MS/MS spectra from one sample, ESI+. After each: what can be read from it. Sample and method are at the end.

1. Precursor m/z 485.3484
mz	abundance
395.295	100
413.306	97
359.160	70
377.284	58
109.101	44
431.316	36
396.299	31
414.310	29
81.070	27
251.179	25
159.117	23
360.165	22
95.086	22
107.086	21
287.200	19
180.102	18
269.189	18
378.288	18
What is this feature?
Losses from the precursor: 3 H2O to 431.316. Small ions: 159.117 C12H15+, 109.101 C8H13+, 107.086 C8H11+, 95.086 C7H11+, 81.070 C6H9+. No formula scored well. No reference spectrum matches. Retention time: 192 s.

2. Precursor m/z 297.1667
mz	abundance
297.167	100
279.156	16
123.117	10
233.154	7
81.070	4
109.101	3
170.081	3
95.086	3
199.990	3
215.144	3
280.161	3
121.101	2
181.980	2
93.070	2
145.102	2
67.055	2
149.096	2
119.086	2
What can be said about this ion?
Tentative composition C14H26NaO5+. A better scan would help confirm this. (p = 0.77). Retention time: 192 s.
Assigned peaks: m/z 67.055 C5H7+; m/z 81.070 C6H9+; m/z 93.070 C7H9+; m/z 95.086 C7H11+; m/z 109.101 C8H13+; m/z 119.086 C9H11+; m/z 121.101 C9H13+; m/z 123.117 C9H15+; m/z 145.102 C11H13+; m/z 149.096 C10H13O+; m/z 279.156 C14H24NaO4+ (H2O lost); m/z 297.167 C14H26NaO5+ (precursor)

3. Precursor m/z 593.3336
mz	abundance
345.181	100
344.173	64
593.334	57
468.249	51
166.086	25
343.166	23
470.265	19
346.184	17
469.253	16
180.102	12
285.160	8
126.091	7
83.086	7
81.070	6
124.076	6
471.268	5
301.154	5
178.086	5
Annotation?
[M+H]+ of C33H44N4O6; best candidate, uncertain: Urobilinogen, CCC1=C(C)C(Cc2[nH]c(Cc3[nH]c(CC4NC(=O)C(C)=C4CC)c(C)c3CCC(=O)O)c(CCC(=O)O)c2C)NC1=O. Likely class: Tetrapyrroles and derivatives. (p = 0.53). Retention time: 193 s.
Assigned peaks: m/z 81.070 C6H9+; m/z 83.086 C6H11+; m/z 124.076 C7H10NO+; m/z 126.091 C7H12NO+; m/z 166.086 C9H12NO2+; m/z 178.086 C10H12NO2+; m/z 180.102 C10H14NO2+; m/z 285.160 C17H21N2O2+; m/z 301.154 C17H21N2O3+; m/z 343.166 C19H23N2O4+; m/z 344.173 C19H24N2O4+•; m/z 345.181 C19H25N2O4+; m/z 468.249 C26H34N3O5+; m/z 470.265 C26H36N3O5+; m/z 593.334 C33H45N4O6+ (precursor)
Possible structures for C33H44N4O6 [M+H]+ (probability): Urobilinogen, CCC1=C(C)C(Cc2[nH]c(Cc3[nH]c(CC4NC(=O)C(C)=C4CC)c(C)c3CCC(=O)O)c(CCC(=O)O)c2C)NC1=O 0.53; not listed 0.47

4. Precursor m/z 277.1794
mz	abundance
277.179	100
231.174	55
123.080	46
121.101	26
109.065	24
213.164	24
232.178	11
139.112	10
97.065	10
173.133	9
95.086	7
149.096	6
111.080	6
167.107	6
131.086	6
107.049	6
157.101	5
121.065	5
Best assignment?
[M+H]+ of C17H24O3; best candidate, uncertain: 13-Keto-8(14)-Podocarpen-18-oic acid, CC1(C(=O)O)CCCC2(C)C3CCC(=O)C=C3CCC12. (p = 0.61). Retention time: 194 s.
Assigned peaks: m/z 95.086 C7H11+; m/z 97.065 C6H9O+; m/z 107.049 C7H7O+; m/z 109.065 C7H9O+; m/z 111.080 C7H11O+; m/z 121.065 C8H9O+; m/z 121.101 C9H13+; m/z 123.080 C8H11O+; m/z 131.086 C10H11+; m/z 139.112 C9H15O+; m/z 149.096 C10H13O+; m/z 157.101 C12H13+; m/z 167.107 C10H15O2+; m/z 173.133 C13H17+; m/z 213.164 C16H21+ (CH2O2 + H2O lost); m/z 231.174 C16H23O+ (CH2O2 lost); m/z 277.179 C17H25O3+ (precursor)
Possible structures for C17H24O3 [M+H]+ (probability): 13-Keto-8(14)-Podocarpen-18-oic acid, CC1(C(=O)O)CCCC2(C)C3CCC(=O)C=C3CCC12 0.61; CC1(C(=O)O)CCC2C(CCC3=CC(=O)CCC32C)C1 0.04; CC(C)=C1CC(C)(C(=O)O)C23CCCC12CC(=O)CC3 0.03; not listed 0.32

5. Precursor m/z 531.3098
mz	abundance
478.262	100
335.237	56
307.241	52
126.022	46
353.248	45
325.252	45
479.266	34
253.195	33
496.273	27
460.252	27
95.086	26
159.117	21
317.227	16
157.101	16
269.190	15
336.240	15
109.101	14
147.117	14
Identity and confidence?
[M+NH4]+ of C26H43NO7S; best candidate, uncertain: CC(C=CC(=O)NCCS(=O)(=O)O)C1CCC2C3C(O)C(O)C4CC(O)CCC4(C)C3CCC12C. Likely class: Steroids and steroid derivatives. (p = 0.60). Retention time: 194 s.
Assigned peaks: m/z 95.086 C7H11+; m/z 109.101 C8H13+; m/z 126.022 C2H8NO3S+; m/z 147.117 C11H15+; m/z 157.101 C12H13+; m/z 159.117 C12H15+; m/z 253.195 C19H25+; m/z 269.190 C19H25O+; m/z 325.252 C23H33O+; m/z 460.252 C26H38NO4S+ (H9NO3 lost); m/z 478.262 C26H40NO5S+ (2 H2O + NH3 lost); m/z 496.273 C26H42NO6S+ (H2O + NH3 lost)
Possible structures for C26H43NO7S [M+NH4]+ (probability): CC(C=CC(=O)NCCS(=O)(=O)O)C1CCC2C3C(O)C(O)C4CC(O)CCC4(C)C3CCC12C 0.60; not listed 0.40

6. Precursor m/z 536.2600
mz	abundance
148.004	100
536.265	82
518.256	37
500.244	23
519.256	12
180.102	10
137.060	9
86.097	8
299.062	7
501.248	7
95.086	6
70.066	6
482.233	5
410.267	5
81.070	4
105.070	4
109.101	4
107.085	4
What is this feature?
Small ions: 95.086 C7H11+, 86.097 C5H12N+, 70.066 C4H8N+. No formula scored well. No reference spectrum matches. Retention time: 195 s.

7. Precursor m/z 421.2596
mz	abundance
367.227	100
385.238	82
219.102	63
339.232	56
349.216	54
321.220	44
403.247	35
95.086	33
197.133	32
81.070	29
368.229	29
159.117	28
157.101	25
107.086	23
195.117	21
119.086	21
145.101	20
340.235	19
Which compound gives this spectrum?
Losses from the precursor: 2 H2O to 385.238, 3 H2O to 367.227. Small ions: 159.117 C12H15+, 157.101 C12H13+, 145.101 C11H13+, 119.086 C9H11+, 107.086 C8H11+, 95.086 C7H11+, 81.070 C6H9+. No formula scored well. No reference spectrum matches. Retention time: 195 s.

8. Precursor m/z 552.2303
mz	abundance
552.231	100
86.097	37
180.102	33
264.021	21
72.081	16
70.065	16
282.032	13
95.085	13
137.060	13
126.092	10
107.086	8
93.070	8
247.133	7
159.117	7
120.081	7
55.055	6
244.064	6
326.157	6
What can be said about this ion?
Small ions: 159.117 C12H15+, 126.092 C7H12NO+, 120.081 C8H10N+, 107.086 C8H11+, 95.085 C7H11+, 93.070 C7H9+, 86.097 C5H12N+, 72.081 C4H10N+, 70.065 C4H8N+, 55.055 C4H7+. Possible markers: 120.081 (phenylalanine immonium), 86.097 (leucine or isoleucine immonium), 70.065 (proline immonium). No formula scored well. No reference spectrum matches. Retention time: 196 s.

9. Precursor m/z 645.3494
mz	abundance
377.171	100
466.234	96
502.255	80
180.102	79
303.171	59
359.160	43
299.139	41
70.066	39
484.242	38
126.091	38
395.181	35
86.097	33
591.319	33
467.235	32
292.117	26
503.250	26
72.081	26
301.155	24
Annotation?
Likely formula C33H48N4O9 ([M+H]+, ion C33H49N4O9+). (p = 0.73). Retention time: 199 s.
Assigned peaks: m/z 70.066 C4H8N+; m/z 72.081 C4H10N+; m/z 86.097 C5H12N+; m/z 126.091 C7H12NO+; m/z 180.102 C10H14NO2+; m/z 299.139 C17H19N2O3+; m/z 301.155 C17H21N2O3+; m/z 303.171 C17H23N2O3+; m/z 359.160 C19H23N2O5+; m/z 377.171 C19H25N2O6+; m/z 395.181 C19H27N2O7+; m/z 466.234 C26H32N3O5+; m/z 502.255 C26H36N3O7+; m/z 503.250 C25H35N4O7+; m/z 591.319 C33H43N4O6+ (3 H2O lost)

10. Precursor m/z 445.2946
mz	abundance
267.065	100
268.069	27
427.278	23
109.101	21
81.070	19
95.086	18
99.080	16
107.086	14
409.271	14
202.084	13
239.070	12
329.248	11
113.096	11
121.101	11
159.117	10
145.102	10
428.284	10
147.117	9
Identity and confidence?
Tentative composition C27H41O5+. (p = 0.69). Retention time: 200 s.
Assigned peaks: m/z 81.070 C6H9+; m/z 95.086 C7H11+; m/z 99.080 C6H11O+; m/z 107.086 C8H11+; m/z 109.101 C8H13+; m/z 113.096 C7H13O+; m/z 121.101 C9H13+; m/z 145.102 C11H13+; m/z 147.117 C11H15+; m/z 159.117 C12H15+; m/z 239.070 C15H11O3+; m/z 329.248 C22H33O2+

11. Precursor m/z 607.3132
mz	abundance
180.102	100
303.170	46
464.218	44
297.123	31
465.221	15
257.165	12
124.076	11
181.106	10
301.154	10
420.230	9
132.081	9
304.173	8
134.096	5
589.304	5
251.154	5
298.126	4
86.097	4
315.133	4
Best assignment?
Likely formula C33H42N4O7 ([M+H]+, ion C33H43N4O7+). Likely class: Tetrapyrroles and derivatives. (p = 0.87). Retention time: 200 s.
Assigned peaks: m/z 86.097 C5H12N+; m/z 124.076 C7H10NO+; m/z 132.081 C9H10N+; m/z 134.096 C9H12N+; m/z 180.102 C10H14NO2+; m/z 251.154 C17H19N2+; m/z 257.165 C16H21N2O+; m/z 297.123 C17H17N2O3+; m/z 301.154 C17H21N2O3+; m/z 303.170 C17H23N2O3+; m/z 315.133 C17H19N2O4+; m/z 420.230 C25H30N3O3+; m/z 464.218 C26H30N3O5+; m/z 589.304 C33H41N4O6+ (H2O lost)

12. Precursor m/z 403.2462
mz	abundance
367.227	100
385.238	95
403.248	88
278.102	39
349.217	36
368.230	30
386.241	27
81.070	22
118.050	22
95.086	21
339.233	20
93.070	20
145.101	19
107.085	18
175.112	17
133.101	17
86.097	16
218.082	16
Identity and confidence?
Losses from the precursor: H2O to 385.238. Small ions: 145.101 C11H13+, 133.101 C10H13+, 118.050 C4H8NO3+, 107.085 C8H11+, 95.086 C7H11+, 93.070 C7H9+, 86.097 C5H12N+, 81.070 C6H9+. Possible markers: 86.097 (leucine or isoleucine immonium). No formula scored well. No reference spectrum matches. Retention time: 200 s.

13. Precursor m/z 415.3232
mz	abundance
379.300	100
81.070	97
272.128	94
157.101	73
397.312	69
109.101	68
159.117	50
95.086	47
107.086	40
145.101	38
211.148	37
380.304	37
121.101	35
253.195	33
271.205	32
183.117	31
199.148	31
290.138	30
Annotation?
Tentative composition C27H43O3+. A better scan would help confirm this. (p = 0.68). Retention time: 200 s.
Assigned peaks: m/z 81.070 C6H9+; m/z 95.086 C7H11+; m/z 107.086 C8H11+; m/z 109.101 C8H13+; m/z 121.101 C9H13+; m/z 145.101 C11H13+; m/z 157.101 C12H13+; m/z 159.117 C12H15+; m/z 183.117 C14H15+; m/z 199.148 C15H19+; m/z 211.148 C16H19+; m/z 253.195 C19H25+; m/z 271.205 C19H27O+; m/z 379.300 C27H39O+ (2 H2O lost); m/z 397.312 C27H41O2+ (H2O lost)

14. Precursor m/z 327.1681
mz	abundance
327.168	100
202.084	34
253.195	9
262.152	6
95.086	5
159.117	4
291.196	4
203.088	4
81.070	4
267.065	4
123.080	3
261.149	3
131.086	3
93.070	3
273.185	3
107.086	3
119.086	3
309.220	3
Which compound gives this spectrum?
Small ions: 159.117 C12H15+, 131.086 C10H11+, 119.086 C9H11+, 107.086 C8H11+, 95.086 C7H11+, 93.070 C7H9+, 81.070 C6H9+. No formula scored well. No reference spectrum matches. Retention time: 202 s.

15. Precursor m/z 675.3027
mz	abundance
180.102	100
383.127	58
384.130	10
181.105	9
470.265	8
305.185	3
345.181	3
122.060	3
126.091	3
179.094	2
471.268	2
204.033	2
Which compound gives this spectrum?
Tentative composition C34H44N4NaO9+. This ion alone may not settle the call. (p = 0.69). Retention time: 202 s.
Assigned peaks: m/z 180.102 C10H14NO2+

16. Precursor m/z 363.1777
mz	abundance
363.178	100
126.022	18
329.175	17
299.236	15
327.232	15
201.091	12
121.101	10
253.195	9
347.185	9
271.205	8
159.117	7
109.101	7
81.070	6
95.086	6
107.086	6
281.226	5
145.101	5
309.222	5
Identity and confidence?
Small ions: 159.117 C12H15+, 145.101 C11H13+, 121.101 C9H13+, 109.101 C8H13+, 107.086 C8H11+, 95.086 C7H11+, 81.070 C6H9+. No formula scored well. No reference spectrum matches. Retention time: 202 s.

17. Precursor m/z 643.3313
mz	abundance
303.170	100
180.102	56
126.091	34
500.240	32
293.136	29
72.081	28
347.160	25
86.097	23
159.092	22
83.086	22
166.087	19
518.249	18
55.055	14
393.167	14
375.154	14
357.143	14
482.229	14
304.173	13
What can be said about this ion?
Likely formula C33H46N4O9 ([M+H]+, ion C33H47N4O9+). (p = 0.77). Retention time: 203 s.
Assigned peaks: m/z 55.055 C4H7+; m/z 72.081 C4H10N+; m/z 83.086 C6H11+; m/z 86.097 C5H12N+; m/z 126.091 C7H12NO+; m/z 159.092 C10H11N2+; m/z 166.087 C9H12NO2+; m/z 180.102 C10H14NO2+; m/z 293.136 C11H21N2O7+; m/z 303.170 C17H23N2O3+; m/z 347.160 C18H23N2O5+; m/z 357.143 C19H21N2O5+; m/z 375.154 C19H23N2O6+; m/z 393.167 C19H25N2O7+; m/z 482.229 C26H32N3O6+; m/z 500.240 C26H34N3O7+; m/z 518.249 C26H36N3O8+

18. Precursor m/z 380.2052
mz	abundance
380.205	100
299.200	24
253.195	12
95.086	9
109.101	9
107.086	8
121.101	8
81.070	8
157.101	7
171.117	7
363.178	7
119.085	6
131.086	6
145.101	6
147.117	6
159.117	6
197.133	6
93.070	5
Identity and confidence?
Tentative composition C18H31NNaO6+. This ion alone may not settle the call. (p = 0.76). Retention time: 203 s.
Assigned peaks: m/z 81.070 C6H9+; m/z 93.070 C7H9+; m/z 95.086 C7H11+; m/z 107.086 C8H11+; m/z 109.101 C8H13+; m/z 119.085 C9H11+; m/z 121.101 C9H13+; m/z 131.086 C10H11+; m/z 145.101 C11H13+; m/z 147.117 C11H15+; m/z 157.101 C12H13+; m/z 159.117 C12H15+; m/z 171.117 C13H15+; m/z 197.133 C15H17+; m/z 363.178 C18H28NaO6+ (NH3 lost); m/z 380.205 C18H31NNaO6+ (precursor)

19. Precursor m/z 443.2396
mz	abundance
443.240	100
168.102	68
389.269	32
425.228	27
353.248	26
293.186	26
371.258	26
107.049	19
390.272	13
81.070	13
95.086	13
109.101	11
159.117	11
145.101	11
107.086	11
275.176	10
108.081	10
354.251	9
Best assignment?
Likely formula C24H36O6 ([M+Na]+, ion C24H36NaO6+). Retention time: 204 s.

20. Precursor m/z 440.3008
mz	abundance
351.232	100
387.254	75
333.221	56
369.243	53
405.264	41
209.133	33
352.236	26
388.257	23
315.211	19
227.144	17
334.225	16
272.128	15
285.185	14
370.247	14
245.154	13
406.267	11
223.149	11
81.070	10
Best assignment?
Likely formula C24H38O6 ([M+NH4]+, ion C24H42NO6+). Likely class: Steroids and steroid derivatives. (p = 0.89). Retention time: 207 s.
Assigned peaks: m/z 81.070 C6H9+; m/z 209.133 C16H17+; m/z 223.149 C17H19+; m/z 227.144 C16H19O+; m/z 351.232 C24H31O2+ (H11NO4 lost); m/z 369.243 C24H33O3+ (H9NO3 lost); m/z 387.254 C24H35O4+ (2 H2O + NH3 lost); m/z 405.264 C24H37O5+ (H2O + NH3 lost)
Possible structures for C24H38O6 [M+NH4]+ (probability): CC(CCC(=O)O)C1CCC2C3C(=O)C(O)C4CC(O)CCC4(C)C3CC(O)C12C 0.15; CC(CCC(=O)O)C1CCC2C3C(O)CC4CC(O)CCC4(C)C3C(=O)C(O)C12C 0.11; CC(CCC(=O)O)C1CCC2C3C(O)CC4CC(=O)C(O)CC4(C)C3CC(O)C12C 0.05; not listed 0.69

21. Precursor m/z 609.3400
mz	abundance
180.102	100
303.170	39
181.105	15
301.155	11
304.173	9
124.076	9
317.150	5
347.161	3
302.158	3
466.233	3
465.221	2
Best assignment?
Tentative composition C34H50NaO8+. This ion alone may not settle the call. Some main peaks are unassigned, so the spectrum may be mixed. Retention time: 207 s.

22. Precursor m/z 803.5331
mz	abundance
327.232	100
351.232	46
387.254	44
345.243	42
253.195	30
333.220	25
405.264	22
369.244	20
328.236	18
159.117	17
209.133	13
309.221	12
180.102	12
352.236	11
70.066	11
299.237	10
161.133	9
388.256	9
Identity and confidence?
Small ions: 161.133 C12H17+, 159.117 C12H15+, 70.066 C4H8N+. No formula scored well. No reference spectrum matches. Retention time: 207 s.

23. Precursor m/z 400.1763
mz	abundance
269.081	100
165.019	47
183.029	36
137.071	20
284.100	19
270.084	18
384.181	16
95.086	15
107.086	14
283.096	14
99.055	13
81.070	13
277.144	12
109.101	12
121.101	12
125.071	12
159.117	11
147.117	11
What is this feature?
Tentative composition C19H30NO6S+. A better scan would help confirm this. Retention time: 208 s.

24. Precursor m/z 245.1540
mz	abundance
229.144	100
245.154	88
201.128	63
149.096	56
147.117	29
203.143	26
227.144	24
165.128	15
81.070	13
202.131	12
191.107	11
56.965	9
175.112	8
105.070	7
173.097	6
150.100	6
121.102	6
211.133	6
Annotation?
Composition C16H21O2+; not identified further. (p = 1.00). Retention time: 208 s.
Assigned peaks: m/z 81.070 C6H9+; m/z 105.070 C8H9+; m/z 121.102 C9H13+; m/z 147.117 C11H15+ (C5H6O2 lost); m/z 149.096 C10H13O+ (C6H8O lost); m/z 165.128 C11H17O+ (C5H4O lost); m/z 173.097 C12H13O+ (C4H8O lost); m/z 175.112 C12H15O+ (C4H6O lost); m/z 191.107 C12H15O2+ (C4H6 lost); m/z 201.128 C14H17O+ (C2H4O lost); m/z 203.143 C14H19O+ (C2H2O lost); m/z 227.144 C16H19O+ (H2O lost); m/z 245.154 C16H21O2+ (precursor)

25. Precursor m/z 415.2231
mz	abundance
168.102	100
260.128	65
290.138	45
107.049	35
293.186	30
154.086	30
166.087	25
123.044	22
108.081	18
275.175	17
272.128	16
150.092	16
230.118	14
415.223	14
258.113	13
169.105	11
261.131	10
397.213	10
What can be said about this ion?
Likely formula C23H30N2O5 ([M+H]+, ion C23H31N2O5+). (p = 0.77). Retention time: 209 s.
Assigned peaks: m/z 107.049 C7H7O+; m/z 108.081 C7H10N+; m/z 123.044 C7H7O2+; m/z 150.092 C9H12NO+; m/z 154.086 C8H12NO2+; m/z 166.087 C9H12NO2+; m/z 168.102 C9H14NO2+; m/z 230.118 C14H16NO2+; m/z 258.113 C15H16NO3+; m/z 260.128 C15H18NO3+; m/z 272.128 C16H18NO3+; m/z 275.175 C16H23N2O2+; m/z 290.138 C16H20NO4+; m/z 293.186 C16H25N2O3+; m/z 397.213 C23H29N2O4+ (H2O lost); m/z 415.223 C23H31N2O5+ (precursor)

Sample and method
Species: Rattus norvegicus
Mass spectrometer: Q Exactive
Preparation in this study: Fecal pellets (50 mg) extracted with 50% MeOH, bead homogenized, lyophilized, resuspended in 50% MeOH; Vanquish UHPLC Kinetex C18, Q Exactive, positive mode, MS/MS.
Material: feces
Data set: ONR RatStudy
Repository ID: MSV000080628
